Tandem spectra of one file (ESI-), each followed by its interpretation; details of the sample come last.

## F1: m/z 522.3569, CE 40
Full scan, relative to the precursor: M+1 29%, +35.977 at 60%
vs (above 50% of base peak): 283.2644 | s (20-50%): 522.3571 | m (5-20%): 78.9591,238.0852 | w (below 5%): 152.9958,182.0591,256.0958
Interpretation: Tentatively the lipid LPC 18:0 (C26H54NO7P, [M-H]-). (p = 0.56). It comes off at 108 s.
Fragment ions: 78.9591: O3P- | 152.9958: C3H6O5P- | 238.0852: C8H17NO5P- | 283.2644: C18H35O2- | 522.3571: C26H53NO7P- (precursor)

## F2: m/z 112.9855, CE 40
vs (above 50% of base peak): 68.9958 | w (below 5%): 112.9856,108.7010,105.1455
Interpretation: [M-H]- of C2HF3O2, probably Trifluoroacetic acid, O=C(O)C(F)(F)F. This scan alone may not settle the call. (p = 0.72). It comes off at 108 s.
Fragment ions: 68.9958: CF3- | 112.9856: C2F3O2- (precursor)
Chance of each structure for C2HF3O2 [M-H]-: Trifluoroacetic acid, O=C(O)C(F)(F)F: 0.72 | other: 0.28

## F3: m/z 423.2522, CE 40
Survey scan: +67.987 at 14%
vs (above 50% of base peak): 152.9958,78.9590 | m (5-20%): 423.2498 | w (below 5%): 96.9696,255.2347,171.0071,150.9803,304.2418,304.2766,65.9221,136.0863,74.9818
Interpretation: Tentatively the lipid LPA 17:0 (C20H41O7P, [M-H]-). (p = 0.52). It comes off at 109 s.
Fragment ions: 78.9590: O3P- | 96.9696: H2O4P- | 152.9958: C3H6O5P- | 423.2498: C20H40O7P- (precursor)

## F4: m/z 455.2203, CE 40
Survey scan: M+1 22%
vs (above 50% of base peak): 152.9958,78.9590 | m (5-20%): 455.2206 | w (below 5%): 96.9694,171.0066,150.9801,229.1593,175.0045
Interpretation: Tentatively the lipid LPA 20:5 (C23H37O7P, [M-H]-). (p = 0.54). It comes off at 109 s.
Fragment ions: 78.9590: O3P- | 96.9694: H2O4P- | 152.9958: C3H6O5P- | 455.2206: C23H36O7P- (precursor)

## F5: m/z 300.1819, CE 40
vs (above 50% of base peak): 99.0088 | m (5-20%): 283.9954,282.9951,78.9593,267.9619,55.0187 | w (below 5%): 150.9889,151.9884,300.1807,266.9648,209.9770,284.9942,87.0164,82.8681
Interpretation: Tentative formulas, best first: C15H26NO5- (34% of fragment height). It comes off at 109 s.

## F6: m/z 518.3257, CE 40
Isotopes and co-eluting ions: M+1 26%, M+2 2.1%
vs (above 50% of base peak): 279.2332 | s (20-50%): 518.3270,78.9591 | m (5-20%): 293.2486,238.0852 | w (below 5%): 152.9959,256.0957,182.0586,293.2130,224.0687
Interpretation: Tentatively the lipid LPC 18:2 (C26H50NO7P, [M-H]-). (p = 0.65). It comes off at 110 s.
Fragment ions: 78.9591: O3P- | 152.9959: C3H6O5P- | 238.0852: C8H17NO5P- | 279.2332: C18H31O2- | 293.2486: C19H33O2- | 518.3270: C26H49NO7P- (precursor)

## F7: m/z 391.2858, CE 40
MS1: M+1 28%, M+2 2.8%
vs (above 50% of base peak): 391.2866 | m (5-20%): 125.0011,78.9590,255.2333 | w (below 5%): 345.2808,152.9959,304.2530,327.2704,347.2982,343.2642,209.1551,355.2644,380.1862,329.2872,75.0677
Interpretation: Ion formula C24H39O4-; adduct and structure open. It comes off at 110 s.

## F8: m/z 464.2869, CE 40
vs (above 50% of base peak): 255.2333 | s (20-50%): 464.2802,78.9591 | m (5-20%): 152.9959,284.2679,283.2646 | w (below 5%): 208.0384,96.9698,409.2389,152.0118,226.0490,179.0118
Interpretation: C23H44O7P-; most likely C23H45O7P as [M-H]-. No structure assigned. The selected precursor is its M+1 isotope peak. (p = 0.89) The spectrum may be mixed. It comes off at 110 s.

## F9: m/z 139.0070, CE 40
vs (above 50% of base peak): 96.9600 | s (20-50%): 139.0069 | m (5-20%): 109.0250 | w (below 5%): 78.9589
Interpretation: Tentative composition C3H7O4S-. (p = 0.83) The spectrum may be mixed. It comes off at 110 s.
Fragment ions: 96.9600: HO4S- | 139.0069: C3H7O4S- (precursor)

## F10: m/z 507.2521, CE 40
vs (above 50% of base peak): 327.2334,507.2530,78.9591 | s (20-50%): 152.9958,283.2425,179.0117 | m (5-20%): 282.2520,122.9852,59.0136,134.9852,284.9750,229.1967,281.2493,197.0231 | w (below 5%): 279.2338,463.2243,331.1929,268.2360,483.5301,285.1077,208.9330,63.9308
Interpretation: Tentative formulas, best first: C27H40O7P- (76% of fragment height). Top candidate: [M-H]- of C27H41O7P. If C27H40O7P-: assigned ions: 327.2334 C22H31O2-, 283.2425 C21H31-, 281.2493 C18H33O2-, 229.1967 C17H25-, 179.0117 C5H8O5P-, 152.9958 C3H6O5P-, 134.9852 C3H4O4P-, 122.9852 C2H4O4P-, 78.9591 O3P-, 59.0136 C2H3O2-. It comes off at 111 s.

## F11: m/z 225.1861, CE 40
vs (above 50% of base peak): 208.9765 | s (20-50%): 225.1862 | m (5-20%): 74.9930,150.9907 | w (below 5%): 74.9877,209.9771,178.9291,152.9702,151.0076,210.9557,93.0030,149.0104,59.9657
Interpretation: Ion formula C14H25O2-; adduct and structure open. The spectrum may be mixed. It comes off at 111 s.

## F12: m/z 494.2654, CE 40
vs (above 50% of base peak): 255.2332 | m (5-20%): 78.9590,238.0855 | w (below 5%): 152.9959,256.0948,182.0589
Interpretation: Tentative formulas, best first: C19H46NO9P2- (100% of fragment height). The spectrum may be mixed. It comes off at 111 s.

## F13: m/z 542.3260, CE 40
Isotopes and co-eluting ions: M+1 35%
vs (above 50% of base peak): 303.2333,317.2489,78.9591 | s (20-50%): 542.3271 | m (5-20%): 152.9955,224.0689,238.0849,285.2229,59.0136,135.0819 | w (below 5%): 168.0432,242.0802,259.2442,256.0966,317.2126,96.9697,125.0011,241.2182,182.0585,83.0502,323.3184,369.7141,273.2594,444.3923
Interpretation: C28H49NO7P-; most likely C28H50NO7P as [M-H]-. No structure assigned. (p = 0.91). It comes off at 111 s.
Fragment ions: 59.0136: C2H3O2- | 78.9591: O3P- | 135.0819: C9H11O- | 152.9955: C3H6O5P- | 168.0432: C4H11NO4P- | 224.0689: C7H15NO5P- | 238.0849: C8H17NO5P- | 242.0802: C7H17NO6P- | 285.2229: C20H29O- | 303.2333: C20H31O2- | 317.2489: C21H33O2- | 542.3271: C28H49NO7P- (precursor)

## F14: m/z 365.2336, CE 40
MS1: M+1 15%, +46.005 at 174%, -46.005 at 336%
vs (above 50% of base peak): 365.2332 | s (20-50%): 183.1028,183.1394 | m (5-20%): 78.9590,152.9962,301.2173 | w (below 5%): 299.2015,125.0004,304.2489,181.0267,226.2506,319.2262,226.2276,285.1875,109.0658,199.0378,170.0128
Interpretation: Tentative composition C21H33O5-. (p = 0.75). It comes off at 112 s.
Fragment ions: 109.0658: C7H9O- | 183.1028: C10H15O3- | 183.1394: C11H19O2- | 299.2015: C20H27O2- | 301.2173: C20H29O2- | 365.2332: C21H33O5- (precursor)

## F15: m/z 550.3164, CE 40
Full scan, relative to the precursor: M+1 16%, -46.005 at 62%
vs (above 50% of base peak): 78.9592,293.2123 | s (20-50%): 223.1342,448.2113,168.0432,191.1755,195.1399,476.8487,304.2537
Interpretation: Tentative formulas, best first: C26H49NO9P- (83% of fragment height). It comes off at 112 s.

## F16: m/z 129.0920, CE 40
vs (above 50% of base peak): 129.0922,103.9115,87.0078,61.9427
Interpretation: Tentative composition C7H13O2-. Much of the strong signal is not assigned to this ion. The spectrum may be mixed. It comes off at 112 s.

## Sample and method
MS platform: Thermo Q Exactive HF-X Orbitrap
Preparation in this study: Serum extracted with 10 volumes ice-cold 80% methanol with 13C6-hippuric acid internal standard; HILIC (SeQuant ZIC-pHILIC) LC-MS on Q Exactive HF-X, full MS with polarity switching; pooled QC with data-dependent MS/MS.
Sample metadata: run type: pooled QC; method: negative ion data-dependent MS/MS; chromatography: HILIC; SeQuant ZIC- pHILIC (150 x 2.1mm,5um); material: Blood (serum)
Data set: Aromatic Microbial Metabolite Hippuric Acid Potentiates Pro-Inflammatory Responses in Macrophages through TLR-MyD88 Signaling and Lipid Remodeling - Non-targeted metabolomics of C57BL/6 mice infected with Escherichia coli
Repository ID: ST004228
